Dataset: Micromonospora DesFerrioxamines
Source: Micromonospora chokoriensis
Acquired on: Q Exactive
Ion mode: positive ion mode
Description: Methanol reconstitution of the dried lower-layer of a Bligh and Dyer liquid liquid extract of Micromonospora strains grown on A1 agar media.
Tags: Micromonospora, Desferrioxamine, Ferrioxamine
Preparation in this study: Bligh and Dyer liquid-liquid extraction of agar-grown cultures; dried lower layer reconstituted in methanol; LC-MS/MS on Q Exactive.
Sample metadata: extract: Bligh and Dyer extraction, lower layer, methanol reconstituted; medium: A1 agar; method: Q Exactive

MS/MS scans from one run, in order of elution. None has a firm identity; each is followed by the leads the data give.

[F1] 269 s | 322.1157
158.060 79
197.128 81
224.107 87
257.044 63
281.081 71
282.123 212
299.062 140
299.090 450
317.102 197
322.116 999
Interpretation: Tentative composition C16H17N3NaO3+. Another ion of the same compound would help confirm this.

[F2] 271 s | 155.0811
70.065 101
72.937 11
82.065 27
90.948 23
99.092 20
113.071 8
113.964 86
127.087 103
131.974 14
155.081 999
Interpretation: Likely Cyclo-prolylglycine, O=C1NCC(=O)N2CCCC12 or a close isomer (C7H10N2O2, [M+H]+). Class: Carboxylic acids and derivatives.
Chance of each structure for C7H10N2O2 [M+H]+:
  Cyclo-prolylglycine, O=C1NCC(=O)N2CCCC12, p=89%
  not listed, p=11%
Peak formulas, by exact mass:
  70.065 C4H8N+ loss of C3H3NO2
  82.065 C5H8N+ loss of C2H3NO2
  99.092 C5H11N2+ loss of C2O2
  113.071 C5H9N2O+ loss of C2H2O
  127.087 C6H11N2O+ loss of CO
  155.081 C7H11N2O2+ (precursor)

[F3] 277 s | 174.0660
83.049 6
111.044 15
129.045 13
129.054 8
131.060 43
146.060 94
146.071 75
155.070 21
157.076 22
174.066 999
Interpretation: C9H8N3O+; most likely C9H7N3O as [M+H]+. No structure assigned.
